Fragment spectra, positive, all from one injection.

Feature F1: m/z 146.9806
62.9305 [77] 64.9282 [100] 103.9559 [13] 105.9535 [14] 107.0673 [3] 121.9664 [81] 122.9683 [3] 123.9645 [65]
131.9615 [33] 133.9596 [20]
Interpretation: Likely inorganic or metal-containing ion. May be an in-source fragment. Estimated probability 0.80. RT = 10.4 min

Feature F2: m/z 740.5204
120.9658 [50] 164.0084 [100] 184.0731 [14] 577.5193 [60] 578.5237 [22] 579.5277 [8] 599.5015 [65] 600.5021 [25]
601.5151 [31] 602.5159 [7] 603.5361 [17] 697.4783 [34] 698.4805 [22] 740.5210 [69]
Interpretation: Best ion formula, uncertain: C39H76NNaO8P+. Class: Glycerophospholipids. Estimated probability 0.81. RT = 10.5 min.
Peaks: 164.0084 C2H8NNaO4P+; 599.5015 C37H68NaO4+ (loss of C2H8NO4P); 601.5151 C37H70NaO4+ (loss of C2H6NO4P); 697.4783 C37H71NaO8P+ (loss of C2H5N); 740.5210 C39H76NNaO8P+ (precursor)

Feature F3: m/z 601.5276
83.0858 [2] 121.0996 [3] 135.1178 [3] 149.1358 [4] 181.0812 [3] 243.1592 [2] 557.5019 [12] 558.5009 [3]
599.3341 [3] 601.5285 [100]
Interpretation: No confident match or formula. RT = 10.6 min

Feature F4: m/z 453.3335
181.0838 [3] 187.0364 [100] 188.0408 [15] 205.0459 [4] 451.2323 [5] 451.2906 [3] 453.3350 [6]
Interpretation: Best ion formula, uncertain: C28H46NaO3+. Estimated probability 0.58. RT = 10.7 min.
Peaks: 187.0364 C9H8NaO3+; 453.3350 C28H46NaO3+ (precursor)
Possible structures for C28H46O3 [M+Na]+ (probability): Cc1c(O)cc2c(c1C=O)OC(C)(CCCC(C)CCCC(C)CCCC(C)C)CC2 (0.11); Cc1cc(O)c(C=O)c2c1OC(C)(CCCC(C)CCCC(C)CCCC(C)C)CC2 (0.10); CC(=O)c1c(O)ccc2c1OC(C)(CCCC(C)CCCC(C)CCCC(C)C)CC2 (0.06); CC(=O)c1cc2c(cc1O)OC(C)(CCCC(C)CCCC(C)CCCC(C)C)CC2 (0.04); other (0.69)

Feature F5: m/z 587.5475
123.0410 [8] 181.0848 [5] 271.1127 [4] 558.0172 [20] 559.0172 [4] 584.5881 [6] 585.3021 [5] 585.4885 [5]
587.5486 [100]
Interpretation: The ion is C36H72N2NaO2+. Another ion of the same compound would help confirm this. RT = 10.8 min

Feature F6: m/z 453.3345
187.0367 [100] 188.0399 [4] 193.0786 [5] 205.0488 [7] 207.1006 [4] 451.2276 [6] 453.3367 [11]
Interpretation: Best ion formula, uncertain: C28H46NaO3+. Estimated probability 0.58. RT = 10.8 min.
Peaks: 187.0367 C9H8NaO3+; 453.3367 C28H46NaO3+ (precursor)
Possible structures for C28H46O3 [M+Na]+ (probability): Cc1c(O)cc2c(c1C=O)OC(C)(CCCC(C)CCCC(C)CCCC(C)C)CC2 (0.11); Cc1cc(O)c(C=O)c2c1OC(C)(CCCC(C)CCCC(C)CCCC(C)C)CC2 (0.10); CC(=O)c1c(O)ccc2c1OC(C)(CCCC(C)CCCC(C)CCCC(C)C)CC2 (0.06); CC(=O)c1cc2c(cc1O)OC(C)(CCCC(C)CCCC(C)CCCC(C)C)CC2 (0.04); other (0.69)

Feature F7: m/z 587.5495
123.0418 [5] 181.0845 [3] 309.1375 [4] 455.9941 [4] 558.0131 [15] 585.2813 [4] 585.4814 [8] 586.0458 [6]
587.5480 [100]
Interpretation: The ion is C36H72N2NaO2+. Another ion of the same compound would help confirm this. RT = 10.8 min

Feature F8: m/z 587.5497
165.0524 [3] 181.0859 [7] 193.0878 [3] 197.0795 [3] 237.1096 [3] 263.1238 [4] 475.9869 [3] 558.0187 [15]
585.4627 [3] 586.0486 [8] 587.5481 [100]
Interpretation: The ion is C36H72N2NaO2+. Another ion of the same compound would help confirm this. RT = 10.9 min

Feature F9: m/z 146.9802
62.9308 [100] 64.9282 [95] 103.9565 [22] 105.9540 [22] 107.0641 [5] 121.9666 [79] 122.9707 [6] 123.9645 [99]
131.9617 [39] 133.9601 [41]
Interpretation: Likely inorganic or metal-containing ion. Estimated probability 0.80. RT = 11.0 min

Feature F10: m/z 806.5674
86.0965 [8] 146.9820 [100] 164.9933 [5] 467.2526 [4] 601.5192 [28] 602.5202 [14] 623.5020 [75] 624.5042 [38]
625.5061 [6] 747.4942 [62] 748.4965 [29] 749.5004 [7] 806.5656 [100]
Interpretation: Best ion formula, uncertain: C44H82NNaO8P+. Class: Glycerophospholipids. Estimated probability 0.74. RT = 11.0 min.
Peaks: 86.0965 C5H12N+; 146.9820 C2H5NaO4P+; 164.9933 C2H7NaO5P+; 747.4942 C41H73NaO8P+ (loss of C3H9N); 806.5656 C44H82NNaO8P+ (precursor)

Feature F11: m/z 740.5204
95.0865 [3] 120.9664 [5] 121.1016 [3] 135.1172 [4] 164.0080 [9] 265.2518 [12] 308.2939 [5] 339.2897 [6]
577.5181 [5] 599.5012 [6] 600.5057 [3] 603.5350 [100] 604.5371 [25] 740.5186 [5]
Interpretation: Best ion formula, uncertain: C41H75NO8P+. Class: Glycerophospholipids. A better scan would help confirm this. Estimated probability 0.83. RT = 11.0 min.
Peaks: 265.2518 C18H33O+; 308.2939 C20H38NO+; 339.2897 C21H39O3+; 577.5181 C37H69O4+ (loss of C4H6NO4P); 599.5012 C39H67O4+ (loss of C2H8NO4P); 603.5350 C39H71O4+ (loss of C2H4NO4P); 740.5186 C41H75NO8P+ (precursor)

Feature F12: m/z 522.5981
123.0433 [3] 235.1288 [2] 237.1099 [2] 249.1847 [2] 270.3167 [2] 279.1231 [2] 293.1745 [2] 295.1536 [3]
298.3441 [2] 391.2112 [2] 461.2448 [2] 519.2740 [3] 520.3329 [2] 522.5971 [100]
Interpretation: Best ion formula, uncertain: C36H76N+. RT = 11.1 min

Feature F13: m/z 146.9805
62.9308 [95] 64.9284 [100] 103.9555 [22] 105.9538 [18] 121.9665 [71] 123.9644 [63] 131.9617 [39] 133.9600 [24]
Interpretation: Likely inorganic or metal-containing ion. Estimated probability 0.80. RT = 11.5 min

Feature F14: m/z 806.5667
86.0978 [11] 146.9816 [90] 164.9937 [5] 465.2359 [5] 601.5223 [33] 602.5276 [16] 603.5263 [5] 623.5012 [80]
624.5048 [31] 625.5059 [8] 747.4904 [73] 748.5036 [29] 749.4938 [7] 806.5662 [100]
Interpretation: Best ion formula, uncertain: C44H82NNaO8P+. Class: Glycerophospholipids. Estimated probability 0.74. RT = 11.5 min.
Peaks: 146.9816 C2H5NaO4P+; 465.2359 C23H39NaO6P+; 601.5223 C39H69O4+; 747.4904 C41H73NaO8P+ (loss of C3H9N); 748.5036 C41H74NaO8P+•; 806.5662 C44H82NNaO8P+ (precursor)

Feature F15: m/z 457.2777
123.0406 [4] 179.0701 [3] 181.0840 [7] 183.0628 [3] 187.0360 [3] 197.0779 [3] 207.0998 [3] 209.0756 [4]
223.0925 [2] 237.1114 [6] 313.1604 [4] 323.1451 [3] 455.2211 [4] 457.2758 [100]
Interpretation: Best ion formula, uncertain: C22H42NaO8+. A better scan would help confirm this. Estimated probability 0.67. RT = 11.7 min.
Peaks: 179.0701 C10H11O3+; 181.0840 C8H14NaO3+; 183.0628 C7H12NaO4+; 197.0779 C8H14NaO4+; 207.0998 C10H16NaO3+; 313.1604 C14H26NaO6+ (loss of C8H16O2); 457.2758 C22H42NaO8+ (precursor)

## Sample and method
Mass spectrometer: maXis
This injection: blank injection
Extract: ethanol
Material: food
Method: C18 RP-UPLC, Bruker maXis Impact QTOF
Title: ONR - Human Diet - QTOF
Accession: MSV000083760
